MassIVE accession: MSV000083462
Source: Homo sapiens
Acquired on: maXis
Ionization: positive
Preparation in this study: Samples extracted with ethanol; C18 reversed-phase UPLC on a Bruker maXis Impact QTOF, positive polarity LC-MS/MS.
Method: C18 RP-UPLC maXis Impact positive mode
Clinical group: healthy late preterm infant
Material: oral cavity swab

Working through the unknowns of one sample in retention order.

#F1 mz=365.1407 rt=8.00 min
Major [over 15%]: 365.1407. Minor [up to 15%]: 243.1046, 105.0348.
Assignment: Likely formula C20H22O5 ([M+Na]+, ion C20H22NaO5+). Likely class: Benzene and substituted derivatives. A better scan would help confirm this. Estimated probability 0.80.
Peak formulas, by exact mass: 105.0348 C7H5O+ | 243.1046 C15H15O3+ | 365.1407 C20H22NaO5+ (precursor)
Structure candidates for C20H22O5 [M+Na]+, most likely first: Di(propylene glycol) dibenzoate, CC(COCC(C)OC(=O)c1ccccc1)OC(=O)c1ccccc1, p=0.16 | 2-(2-benzoyloxypropoxy)propyl benzoate, CC(COC(=O)c1ccccc1)OCC(C)OC(=O)c1ccccc1, p=0.13 | 1-(1-benzoyloxypropoxy)propyl benzoate, CCC(OC(=O)c1ccccc1)OC(CC)OC(=O)c1ccccc1, p=0.05 | not listed, p=0.66

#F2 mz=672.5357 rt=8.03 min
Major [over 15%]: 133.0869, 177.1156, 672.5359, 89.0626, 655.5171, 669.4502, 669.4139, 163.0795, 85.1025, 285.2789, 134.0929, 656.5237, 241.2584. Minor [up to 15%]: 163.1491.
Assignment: Best ion formula, uncertain: C38H74NO8+. A better scan would help confirm this. Estimated probability 0.71.
Peak formulas, by exact mass: 85.1025 C6H13+ | 163.1491 C12H19+ | 285.2789 C18H37O2+ | 655.5171 C38H71O8+ (NH3 lost) | 672.5359 C38H74NO8+ (precursor)

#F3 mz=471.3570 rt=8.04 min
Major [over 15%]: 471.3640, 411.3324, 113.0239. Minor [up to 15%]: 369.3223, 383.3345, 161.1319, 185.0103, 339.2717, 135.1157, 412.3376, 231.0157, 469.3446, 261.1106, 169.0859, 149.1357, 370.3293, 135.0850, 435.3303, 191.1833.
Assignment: Best ion formula, uncertain: C29H47N2O3+. A better scan would help confirm this.

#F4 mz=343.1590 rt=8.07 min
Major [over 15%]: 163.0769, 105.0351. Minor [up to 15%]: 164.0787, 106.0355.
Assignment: [M+H]+ of C20H22O5; best candidate, uncertain: Di(propylene glycol) dibenzoate, CC(COCC(C)OC(=O)c1ccccc1)OC(=O)c1ccccc1. Likely class: Benzene and substituted derivatives. Estimated probability 0.61.
Peak formulas, by exact mass: 105.0351 C7H5O+ | 163.0769 C10H11O2+
Structure candidates for C20H22O5 [M+H]+, most likely first: Di(propylene glycol) dibenzoate, CC(COCC(C)OC(=O)c1ccccc1)OC(=O)c1ccccc1, p=0.61 | 2-(2-benzoyloxypropoxy)propyl benzoate, CC(COC(=O)c1ccccc1)OCC(C)OC(=O)c1ccccc1, p=0.11 | 3-(3-benzoyloxypropoxy)propyl benzoate, O=C(OCCCOCCCOC(=O)c1ccccc1)c1ccccc1, p=0.10 | 2-(1-benzoyloxypropan-2-yloxy)propyl benzoate, CC(COC(=O)c1ccccc1)OC(C)COC(=O)c1ccccc1, p=0.09 | not listed, p=0.09

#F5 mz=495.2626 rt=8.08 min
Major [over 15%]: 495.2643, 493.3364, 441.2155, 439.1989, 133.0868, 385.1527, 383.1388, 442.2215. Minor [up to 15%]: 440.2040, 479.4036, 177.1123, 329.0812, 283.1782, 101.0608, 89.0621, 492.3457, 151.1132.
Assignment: Best ion formula, uncertain: C30H40O4P+. A better scan would help confirm this.

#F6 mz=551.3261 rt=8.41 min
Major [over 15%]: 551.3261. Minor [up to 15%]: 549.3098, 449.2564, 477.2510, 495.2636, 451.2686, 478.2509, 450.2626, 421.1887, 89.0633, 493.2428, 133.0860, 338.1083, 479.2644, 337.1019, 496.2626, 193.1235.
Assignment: Best ion formula, uncertain: C33H44FN2O4+. A better scan would help confirm this. Estimated probability 0.73.
Peak formulas, by exact mass: 337.1019 C19H14FN2O3+ | 421.1887 C25H26FN2O3+ | 477.2510 C29H34FN2O3+ (C4H10O lost) | 479.2644 C30H36FO4+ (C3H8N2 lost) | 495.2636 C29H36FN2O4+ (C4H8 lost) | 551.3261 C33H44FN2O4+ (precursor)
Structure candidates for C33H43FN2O4 [M+H]+, most likely first: Cc1nc2c(cc(C3CCC(C)(C)CC3)n2C)c(-c2cc(F)c3c(c2C)CCCO3)c1C(OC(C)(C)C)C(=O)O, p=0.27 | not listed, p=0.73

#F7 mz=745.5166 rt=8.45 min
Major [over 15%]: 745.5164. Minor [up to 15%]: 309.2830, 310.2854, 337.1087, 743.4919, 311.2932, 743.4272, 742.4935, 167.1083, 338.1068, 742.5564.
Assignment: Best ion formula, uncertain: C38H74NaO12+. Another ion of the same compound would help confirm this.

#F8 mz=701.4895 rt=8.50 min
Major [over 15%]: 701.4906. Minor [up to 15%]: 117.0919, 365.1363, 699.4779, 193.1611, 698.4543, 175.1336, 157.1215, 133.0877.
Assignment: Best ion formula, uncertain: C36H70NaO11+. A better scan would help confirm this. Estimated probability 0.69.
Peak formulas, by exact mass: 117.0919 C6H13O2+ | 133.0877 C6H13O3+ | 157.1215 C9H17O2+ | 175.1336 C9H19O3+ | 193.1611 C13H21O+ | 701.4906 C36H70NaO11+ (precursor)
Structure candidates for C36H70O11 [M+Na]+, most likely first: CCCCCCCCC=CCCCCCCCC(=O)OCCOCCOCCOCCOCCOCCOCCOCCOCCO, p=0.37 | not listed, p=0.63

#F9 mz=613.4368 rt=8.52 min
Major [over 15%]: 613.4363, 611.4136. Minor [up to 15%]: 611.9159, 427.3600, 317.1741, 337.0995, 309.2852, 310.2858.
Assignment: Best ion formula, uncertain: C32H62NaO9+. Another ion of the same compound would help confirm this.

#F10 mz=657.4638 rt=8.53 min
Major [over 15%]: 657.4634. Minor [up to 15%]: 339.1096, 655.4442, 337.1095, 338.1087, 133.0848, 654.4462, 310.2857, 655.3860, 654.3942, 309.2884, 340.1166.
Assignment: Best ion formula, uncertain: C34H66NaO10+. A better scan would help confirm this.

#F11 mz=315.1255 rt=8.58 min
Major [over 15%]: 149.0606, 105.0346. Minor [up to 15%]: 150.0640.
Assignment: Likely Diethylene glycol dibenzoate, O=C(OCCOCCOC(=O)c1ccccc1)c1ccccc1 or a close isomer (C18H18O5, [M+H]+). Estimated probability 0.89.
Peak formulas, by exact mass: 105.0346 C7H5O+ | 149.0606 C9H9O2+
Structure candidates for C18H18O5 [M+H]+, most likely first: Diethylene glycol dibenzoate, O=C(OCCOCCOC(=O)c1ccccc1)c1ccccc1, p=0.45 | not listed, p=0.55

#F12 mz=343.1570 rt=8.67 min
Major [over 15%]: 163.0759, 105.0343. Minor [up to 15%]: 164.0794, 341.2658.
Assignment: [M+H]+ of C20H22O5; best candidate, uncertain: Di(propylene glycol) dibenzoate, CC(COCC(C)OC(=O)c1ccccc1)OC(=O)c1ccccc1. Likely class: Benzene and substituted derivatives. Estimated probability 0.61.
Peak formulas, by exact mass: 105.0343 C7H5O+ | 163.0759 C10H11O2+
Structure candidates for C20H22O5 [M+H]+, most likely first: Di(propylene glycol) dibenzoate, CC(COCC(C)OC(=O)c1ccccc1)OC(=O)c1ccccc1, p=0.61 | 2-(2-benzoyloxypropoxy)propyl benzoate, CC(COC(=O)c1ccccc1)OCC(C)OC(=O)c1ccccc1, p=0.11 | 3-(3-benzoyloxypropoxy)propyl benzoate, O=C(OCCCOCCCOC(=O)c1ccccc1)c1ccccc1, p=0.10 | 2-(1-benzoyloxypropan-2-yloxy)propyl benzoate, CC(COC(=O)c1ccccc1)OC(C)COC(=O)c1ccccc1, p=0.09 | not listed, p=0.09

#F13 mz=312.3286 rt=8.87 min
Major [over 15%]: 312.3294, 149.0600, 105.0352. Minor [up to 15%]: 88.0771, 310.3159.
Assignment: Composition C20H42NO+; not identified further. A better scan would help confirm this.

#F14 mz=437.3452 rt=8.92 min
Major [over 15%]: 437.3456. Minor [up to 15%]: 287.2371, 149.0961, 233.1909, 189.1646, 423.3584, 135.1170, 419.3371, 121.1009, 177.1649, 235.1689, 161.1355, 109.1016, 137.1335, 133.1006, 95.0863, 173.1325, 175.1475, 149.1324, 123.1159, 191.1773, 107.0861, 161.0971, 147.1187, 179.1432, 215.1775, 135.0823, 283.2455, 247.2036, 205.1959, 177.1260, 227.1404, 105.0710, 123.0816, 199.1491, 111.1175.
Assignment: Best ion formula, uncertain: C30H45O2+. Estimated probability 0.55.
Peak formulas, by exact mass: 95.0863 C7H11+ | 105.0710 C8H9+ | 107.0861 C8H11+ | 109.1016 C8H13+ | 111.1175 C8H15+ | 121.1009 C9H13+ | 123.0816 C8H11O+ | 123.1159 C9H15+ | 133.1006 C10H13+ | 135.0823 C9H11O+ | 135.1170 C10H15+ | 137.1335 C10H17+ | 147.1187 C11H15+ | 149.0961 C10H13O+ | 149.1324 C11H17+ | 161.0971 C11H13O+ | 173.1325 C13H17+ | 175.1475 C13H19+ | 177.1260 C12H17O+ | 177.1649 C13H21+ | 179.1432 C12H19O+ | 189.1646 C14H21+ | 199.1491 C15H19+ | 205.1959 C15H25+ | 215.1775 C16H23+ | 233.1909 C16H25O+ | 235.1689 C15H23O2+ | 247.2036 C17H27O+ | 283.2455 C21H31+ | 287.2371 C20H31O+ | 437.3456 C30H45O2+ (precursor)

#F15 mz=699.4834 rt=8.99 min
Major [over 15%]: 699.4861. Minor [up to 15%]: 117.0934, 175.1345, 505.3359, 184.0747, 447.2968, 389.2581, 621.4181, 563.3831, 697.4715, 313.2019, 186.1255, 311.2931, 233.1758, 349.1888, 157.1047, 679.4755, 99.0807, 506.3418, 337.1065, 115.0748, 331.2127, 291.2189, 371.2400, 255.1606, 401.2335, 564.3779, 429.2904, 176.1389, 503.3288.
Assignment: Best ion formula, uncertain: C38H69NO8P+. The selected precursor is its M+1 isotope peak. Estimated probability 0.53.

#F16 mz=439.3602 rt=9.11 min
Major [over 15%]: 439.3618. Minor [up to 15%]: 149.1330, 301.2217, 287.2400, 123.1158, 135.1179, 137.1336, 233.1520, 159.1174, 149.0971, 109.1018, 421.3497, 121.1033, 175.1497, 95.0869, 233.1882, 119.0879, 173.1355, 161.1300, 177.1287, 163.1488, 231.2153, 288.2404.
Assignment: Best ion formula, uncertain: C30H47O2+. Estimated probability 0.78.
Peak formulas, by exact mass: 95.0869 C7H11+ | 109.1018 C8H13+ | 121.1033 C9H13+ | 123.1158 C9H15+ | 135.1179 C10H15+ | 137.1336 C10H17+ | 149.0971 C10H13O+ | 149.1330 C11H17+ | 159.1174 C12H15+ | 163.1488 C12H19+ | 175.1497 C13H19+ | 177.1287 C12H17O+ | 233.1520 C15H21O2+ | 233.1882 C16H25O+ | 287.2400 C20H31O+ | 421.3497 C30H45O+ (H2O lost) | 439.3618 C30H47O2+ (precursor)
